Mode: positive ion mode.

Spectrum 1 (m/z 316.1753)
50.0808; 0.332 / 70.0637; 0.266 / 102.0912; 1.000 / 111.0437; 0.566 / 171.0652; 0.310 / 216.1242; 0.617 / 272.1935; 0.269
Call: Ion formula C15H26NO6+; adduct and structure open. A better scan would help confirm this. Estimated probability 0.90. The spectrum may be mixed. Retention 1.7 min. Collision energy 30.
Peaks: 171.0652 C8H11O4+; 111.0437 C6H7O2+; 102.0912 C5H12NO+

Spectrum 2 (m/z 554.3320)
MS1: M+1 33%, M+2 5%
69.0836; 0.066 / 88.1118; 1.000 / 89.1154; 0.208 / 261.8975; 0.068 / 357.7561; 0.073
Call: By mass alone: 88.1118 C5H14N+. Tentative formulas, best first: C29H48NO9+ 0.25. Retention 1.7 min. Collision energy 30.

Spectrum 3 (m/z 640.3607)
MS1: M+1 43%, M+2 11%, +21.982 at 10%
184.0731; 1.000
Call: Tentative formulas, best first: C35H55KNO7+ 0.12. Retention 1.7 min. Collision energy 30.

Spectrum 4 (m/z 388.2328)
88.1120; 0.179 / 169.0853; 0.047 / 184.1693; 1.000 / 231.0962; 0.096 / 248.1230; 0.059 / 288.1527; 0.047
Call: Ion formula probably C19H34NO7+. A better scan would help confirm this. Estimated probability 0.84. The spectrum may be mixed. Retention 1.7 min. Collision energy 30.
Peaks: 184.1693 C11H22NO+; 169.0853 C9H13O3+; 88.1120 C5H14N+

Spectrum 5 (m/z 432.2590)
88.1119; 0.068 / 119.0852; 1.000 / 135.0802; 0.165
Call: By mass alone: 135.0802 C9H11O+, 119.0852 C9H11+, 88.1119 C5H14N+. The spectrum may be mixed. Retention 1.7 min. Collision energy 30.

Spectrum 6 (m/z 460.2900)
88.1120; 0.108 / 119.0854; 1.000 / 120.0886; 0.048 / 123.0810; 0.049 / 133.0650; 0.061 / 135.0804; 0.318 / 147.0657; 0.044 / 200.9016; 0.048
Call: By mass alone: 135.0804 C9H11O+, 119.0854 C9H11+, 88.1120 C5H14N+. The spectrum may be mixed. Retention 1.7 min. Collision energy 30.

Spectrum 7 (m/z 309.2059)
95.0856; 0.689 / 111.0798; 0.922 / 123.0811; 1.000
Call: Ion formula probably C18H29O4+. Estimated probability 0.70. The spectrum may be mixed. Retention 1.7 min. Collision energy 30.
Peaks: 123.0811 C8H11O+; 111.0798 C7H11O+; 95.0856 C7H11+
Possible structures for C18H28O4 [M+H]+ (probability): 0.09 C=C(C)C(=O)OC1CCC(COCC2CCC3OC3C2)CC1; 0.04 C=C(C)C(=O)OC1CCCC(COCC2CCC3OC3C2)C1; 0.03 COC1C(=O)CCC2(CO2)C1C(C)(C)OCC=C1CCCC1; 0.84 other

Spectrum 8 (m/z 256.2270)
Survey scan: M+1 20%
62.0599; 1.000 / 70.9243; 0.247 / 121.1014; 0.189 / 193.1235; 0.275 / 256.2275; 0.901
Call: Ion formula probably C15H30NO2+. Estimated probability 0.88. Retention 1.7 min. Collision energy 30.
Peaks: 256.2275 precursor; 121.1014 C9H13+; 62.0599 C2H8NO+

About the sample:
Acquired on: Thermo Orbitrap ID-X Tribrid
Method: positive mode lipidomics, C18
Run type: pooled QC
This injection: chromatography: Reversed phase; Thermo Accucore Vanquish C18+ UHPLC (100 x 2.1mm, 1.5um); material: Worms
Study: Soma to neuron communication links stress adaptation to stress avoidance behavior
